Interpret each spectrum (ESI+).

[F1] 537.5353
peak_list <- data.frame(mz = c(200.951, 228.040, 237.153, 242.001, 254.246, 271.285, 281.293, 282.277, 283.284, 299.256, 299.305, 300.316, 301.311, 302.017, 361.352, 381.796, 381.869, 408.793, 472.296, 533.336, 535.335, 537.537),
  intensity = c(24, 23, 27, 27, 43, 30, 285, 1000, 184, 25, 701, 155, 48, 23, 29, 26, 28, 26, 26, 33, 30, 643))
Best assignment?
Tentatively N-[2-(hexadecanoylamino)ethyl]hexadecanamide, CCCCCCCCCCCCCCCC(=O)NCCNC(=O)CCCCCCCCCCCCCCC or a related isomer (C34H68N2O2, [M+H]+). Eluted at 6.0 min.
Ranked candidates for C34H68N2O2 [M+H]+: N-[2-(hexadecanoylamino)ethyl]hexadecanamide, CCCCCCCCCCCCCCCC(=O)NCCNC(=O)CCCCCCCCCCCCCCC: 64%; something else: 36%
Assigned peaks: 254.246 C16H32NO+; 281.293 C18H37N2+; 282.277 C18H36NO+; 299.305 C18H39N2O+; 537.537 precursor

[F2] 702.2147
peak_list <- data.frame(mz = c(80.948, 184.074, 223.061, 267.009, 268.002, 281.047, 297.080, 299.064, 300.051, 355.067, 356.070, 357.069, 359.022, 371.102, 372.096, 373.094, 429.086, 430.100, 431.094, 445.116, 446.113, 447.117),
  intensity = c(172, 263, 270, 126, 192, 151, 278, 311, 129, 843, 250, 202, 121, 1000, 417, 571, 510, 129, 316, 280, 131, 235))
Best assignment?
Reads as siloxane background ion. This scan alone may not settle the call. Eluted at 6.0 min.

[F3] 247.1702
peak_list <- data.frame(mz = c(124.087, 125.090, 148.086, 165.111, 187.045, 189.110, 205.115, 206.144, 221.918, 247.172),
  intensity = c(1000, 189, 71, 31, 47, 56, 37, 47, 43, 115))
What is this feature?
Tentative composition C16H23O2+. Eluted at 6.1 min.

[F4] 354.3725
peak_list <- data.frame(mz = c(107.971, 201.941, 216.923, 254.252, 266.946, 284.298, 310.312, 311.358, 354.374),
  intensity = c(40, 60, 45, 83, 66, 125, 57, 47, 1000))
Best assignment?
Tentative composition C23H48NO+. This scan alone may not settle the call. Eluted at 6.2 min.

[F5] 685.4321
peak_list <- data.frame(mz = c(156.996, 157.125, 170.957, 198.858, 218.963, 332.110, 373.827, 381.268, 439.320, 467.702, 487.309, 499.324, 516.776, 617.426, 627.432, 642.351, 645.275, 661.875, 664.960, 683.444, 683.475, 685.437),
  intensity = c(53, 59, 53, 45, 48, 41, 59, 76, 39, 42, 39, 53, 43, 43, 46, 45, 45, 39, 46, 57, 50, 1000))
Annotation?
Tentative composition C42H63NaO4P+. Another ion of the same compound would help confirm this. Eluted at 6.3 min.

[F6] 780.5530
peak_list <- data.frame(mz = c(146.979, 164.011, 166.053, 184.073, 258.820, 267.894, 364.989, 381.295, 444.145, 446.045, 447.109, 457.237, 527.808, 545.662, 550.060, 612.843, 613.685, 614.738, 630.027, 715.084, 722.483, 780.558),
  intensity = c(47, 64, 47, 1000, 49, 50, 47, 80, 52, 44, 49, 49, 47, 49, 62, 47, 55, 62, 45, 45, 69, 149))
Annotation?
Ion C44H79NO8P+, likely [M+H]+ of C44H78NO8P; structure open. Class: Glycerophospholipids. Eluted at 6.3 min.
Assigned peaks: 164.011 C4H7NO4P+; 184.073 C5H15NO4P+; 381.295 C23H41O4+; 457.237 C23H38O7P+; 780.558 precursor

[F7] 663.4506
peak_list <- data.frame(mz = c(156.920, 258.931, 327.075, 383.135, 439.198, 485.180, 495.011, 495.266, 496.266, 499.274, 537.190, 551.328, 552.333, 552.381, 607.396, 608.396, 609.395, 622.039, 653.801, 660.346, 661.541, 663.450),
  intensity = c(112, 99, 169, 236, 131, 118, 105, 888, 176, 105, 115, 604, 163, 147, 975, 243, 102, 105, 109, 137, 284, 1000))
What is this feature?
Tentatively Tris(2,4-di-tert-butylphenyl)phosphate, CC(C)(C)c1ccc(OP(=O)(Oc2ccc(C(C)(C)C)cc2C(C)(C)C)Oc2ccc(C(C)(C)C)cc2C(C)(C)C)c(C(C)(C)C)c1 or a related isomer (C42H63O4P, [M+H]+). Eluted at 6.3 min.
Ranked candidates for C42H63O4P [M+H]+: Tris(2,4-di-tert-butylphenyl)phosphate, CC(C)(C)c1ccc(OP(=O)(Oc2ccc(C(C)(C)C)cc2C(C)(C)C)Oc2ccc(C(C)(C)C)cc2C(C)(C)C)c(C(C)(C)C)c1: 45%; tris(2,6-ditert-butylphenyl) phosphate, CC(C)(C)c1cccc(C(C)(C)C)c1OP(=O)(Oc1c(C(C)(C)C)cccc1C(C)(C)C)Oc1c(C(C)(C)C)cccc1C(C)(C)C: 5%; something else: 50%
Assigned peaks: 327.075 C18H16O4P+; 439.198 C26H32O4P+; 495.266 C30H40O4P+; 551.328 C34H48O4P+; 607.396 C38H56O4P+ (C4H8 lost); 663.450 precursor

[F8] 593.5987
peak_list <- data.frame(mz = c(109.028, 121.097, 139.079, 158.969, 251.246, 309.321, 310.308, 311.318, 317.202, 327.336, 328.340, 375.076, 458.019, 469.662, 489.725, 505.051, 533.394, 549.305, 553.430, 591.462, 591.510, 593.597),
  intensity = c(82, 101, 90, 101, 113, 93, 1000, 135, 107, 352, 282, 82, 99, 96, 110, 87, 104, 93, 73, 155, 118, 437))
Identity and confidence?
Tentative composition C38H77N2O2+. Eluted at 6.3 min.
Ranked candidates for C38H76N2O2 [M+H]+: CCCCCCCCCCCCCCCCCC(=O)NCCNC(=O)CCCCCCCCCCCCCCCCC: 43%; CC(C)CCCCCCCCCCCCCCC(=O)NCCNC(=O)CCCCCCCCCCCCCCC(C)C: 6%; something else: 51%
Assigned peaks: 109.028 C6H5O2+; 121.097 C4H13N2O2+; 251.246 C16H31N2+; 310.308 C20H40NO+; 327.336 C20H43N2O+; 593.597 precursor

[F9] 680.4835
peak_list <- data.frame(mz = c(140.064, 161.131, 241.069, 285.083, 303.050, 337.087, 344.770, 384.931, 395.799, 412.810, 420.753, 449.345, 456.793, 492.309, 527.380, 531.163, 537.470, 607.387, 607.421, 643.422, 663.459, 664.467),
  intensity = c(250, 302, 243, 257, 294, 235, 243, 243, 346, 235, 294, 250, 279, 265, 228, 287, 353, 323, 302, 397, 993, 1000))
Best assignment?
Tentative composition C42H67NO4P+. This scan alone may not settle the call. Eluted at 6.3 min.

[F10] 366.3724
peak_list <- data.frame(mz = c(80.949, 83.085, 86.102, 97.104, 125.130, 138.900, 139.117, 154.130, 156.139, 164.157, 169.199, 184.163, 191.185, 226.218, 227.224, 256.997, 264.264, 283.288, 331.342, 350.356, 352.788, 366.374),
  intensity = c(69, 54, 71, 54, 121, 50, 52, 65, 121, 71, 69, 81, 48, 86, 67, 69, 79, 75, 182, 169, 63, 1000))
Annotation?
Tentative composition C24H48NO+. This scan alone may not settle the call. Eluted at 6.3 min.

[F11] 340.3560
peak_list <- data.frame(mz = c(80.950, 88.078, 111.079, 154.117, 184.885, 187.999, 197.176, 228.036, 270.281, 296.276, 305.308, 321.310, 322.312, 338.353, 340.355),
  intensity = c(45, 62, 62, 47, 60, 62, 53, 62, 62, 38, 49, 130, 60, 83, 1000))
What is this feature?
Tentative composition C22H46NO+. This scan alone may not settle the call. Eluted at 6.4 min.

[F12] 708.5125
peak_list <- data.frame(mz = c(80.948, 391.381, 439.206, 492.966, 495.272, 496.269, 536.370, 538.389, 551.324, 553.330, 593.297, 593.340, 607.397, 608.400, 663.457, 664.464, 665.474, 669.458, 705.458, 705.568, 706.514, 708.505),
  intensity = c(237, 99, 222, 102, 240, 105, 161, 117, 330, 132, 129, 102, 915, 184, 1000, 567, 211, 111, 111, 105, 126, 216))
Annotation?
Tentative composition C37H75NO9P+. This scan alone may not settle the call. Eluted at 6.4 min.
Assigned peaks: 439.206 C19H36O9P+; 495.272 C23H44O9P+; 496.269 C22H43NO9P+; 536.370 C27H55NO7P+; 607.397 C31H60O9P+; 663.457 C35H68O9P+ (C2H7N lost); 665.474 C35H70O9P+ (C2H5N lost)

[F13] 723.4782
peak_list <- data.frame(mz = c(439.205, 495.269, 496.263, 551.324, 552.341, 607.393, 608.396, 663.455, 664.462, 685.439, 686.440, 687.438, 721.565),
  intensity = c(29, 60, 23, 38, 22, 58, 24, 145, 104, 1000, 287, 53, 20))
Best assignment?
Neutral losses: C2H4O2 to 663.455. Tentative formulas, best first: C51H63O3+, score 0.24. Eluted at 6.4 min.

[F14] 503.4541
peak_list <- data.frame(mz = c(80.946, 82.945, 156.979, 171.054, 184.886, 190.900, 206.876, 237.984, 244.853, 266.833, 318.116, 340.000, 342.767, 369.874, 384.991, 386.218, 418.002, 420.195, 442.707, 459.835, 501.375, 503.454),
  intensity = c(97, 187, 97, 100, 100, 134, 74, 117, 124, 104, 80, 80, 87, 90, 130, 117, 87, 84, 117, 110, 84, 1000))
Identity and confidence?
The ion is C30H60N2NaO2+. Another ion of the same compound would help confirm this. Much of the strong signal is not assigned to this ion. Eluted at 6.5 min.

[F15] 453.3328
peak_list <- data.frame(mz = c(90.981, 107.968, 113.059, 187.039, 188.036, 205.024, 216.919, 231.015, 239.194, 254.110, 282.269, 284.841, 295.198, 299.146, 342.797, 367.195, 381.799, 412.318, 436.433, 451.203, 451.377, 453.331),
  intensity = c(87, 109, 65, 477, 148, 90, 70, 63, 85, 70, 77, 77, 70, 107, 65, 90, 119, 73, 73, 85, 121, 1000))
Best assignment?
Tentative composition C30H45O3+. This scan alone may not settle the call. Eluted at 6.5 min.

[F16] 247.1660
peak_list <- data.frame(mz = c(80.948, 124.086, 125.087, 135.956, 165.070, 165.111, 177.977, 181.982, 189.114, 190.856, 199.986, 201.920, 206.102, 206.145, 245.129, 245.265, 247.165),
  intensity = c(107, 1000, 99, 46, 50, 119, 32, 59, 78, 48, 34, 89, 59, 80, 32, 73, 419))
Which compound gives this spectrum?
Tentative composition C12H19N6+. This scan alone may not settle the call. Eluted at 6.7 min.
Assigned peaks: 124.086 C6H10N3+; 189.114 C10H13N4+ (C2H6N2 lost); 247.165 precursor

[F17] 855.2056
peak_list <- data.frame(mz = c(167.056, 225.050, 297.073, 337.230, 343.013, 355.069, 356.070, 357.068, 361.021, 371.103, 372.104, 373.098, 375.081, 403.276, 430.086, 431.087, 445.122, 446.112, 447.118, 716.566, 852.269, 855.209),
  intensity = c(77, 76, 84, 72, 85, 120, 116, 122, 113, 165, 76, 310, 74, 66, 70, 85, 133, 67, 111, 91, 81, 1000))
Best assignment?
Reads as siloxane background ion. This scan alone may not settle the call. Eluted at 6.8 min.

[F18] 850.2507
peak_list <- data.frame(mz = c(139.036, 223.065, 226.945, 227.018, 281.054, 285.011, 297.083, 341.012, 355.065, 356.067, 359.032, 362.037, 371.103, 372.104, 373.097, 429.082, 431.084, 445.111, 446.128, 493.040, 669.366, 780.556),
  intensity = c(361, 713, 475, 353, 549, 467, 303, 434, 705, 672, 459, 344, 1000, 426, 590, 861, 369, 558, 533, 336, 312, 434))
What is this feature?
Reads as siloxane background ion. This scan alone may not settle the call. Eluted at 6.8 min.

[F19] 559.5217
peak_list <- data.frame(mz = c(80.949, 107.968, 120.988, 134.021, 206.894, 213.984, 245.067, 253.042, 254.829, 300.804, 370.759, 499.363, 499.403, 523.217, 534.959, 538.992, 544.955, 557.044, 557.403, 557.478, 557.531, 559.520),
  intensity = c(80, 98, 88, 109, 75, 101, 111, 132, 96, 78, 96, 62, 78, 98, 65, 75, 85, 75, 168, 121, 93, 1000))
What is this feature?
Tentative composition C34H68N2NaO2+. Another ion of the same compound would help confirm this. Eluted at 6.8 min.

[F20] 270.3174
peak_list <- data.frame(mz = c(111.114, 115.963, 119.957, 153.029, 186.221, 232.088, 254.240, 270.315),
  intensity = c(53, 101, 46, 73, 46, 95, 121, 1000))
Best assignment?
The ion is C18H40N+. This scan alone may not settle the call. Eluted at 6.9 min.

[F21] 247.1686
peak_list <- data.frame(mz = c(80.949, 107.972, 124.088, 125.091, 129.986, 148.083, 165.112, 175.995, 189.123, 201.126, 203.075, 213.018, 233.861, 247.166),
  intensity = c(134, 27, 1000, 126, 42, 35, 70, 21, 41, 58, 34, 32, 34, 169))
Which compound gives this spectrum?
Tentative composition C12H19N6+. This scan alone may not settle the call. Eluted at 6.9 min.
Assigned peaks: 124.088 C6H10N3+; 165.112 C8H13N4+ (C4H6N2 lost); 247.166 precursor

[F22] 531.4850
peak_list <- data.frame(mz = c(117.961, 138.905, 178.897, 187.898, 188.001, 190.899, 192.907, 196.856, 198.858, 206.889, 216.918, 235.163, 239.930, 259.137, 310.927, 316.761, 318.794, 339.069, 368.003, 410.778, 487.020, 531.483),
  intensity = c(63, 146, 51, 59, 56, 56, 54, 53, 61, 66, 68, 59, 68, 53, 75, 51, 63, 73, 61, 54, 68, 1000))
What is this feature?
The ion is C32H64N2NaO2+. Another ion of the same compound would help confirm this. Eluted at 7.1 min.

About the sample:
Species: Homo sapiens
Acquired on: maXis
Study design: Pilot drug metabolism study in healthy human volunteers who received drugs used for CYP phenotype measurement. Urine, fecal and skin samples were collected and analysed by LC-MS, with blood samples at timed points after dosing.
Dataset: DrugMetabolism
Accession: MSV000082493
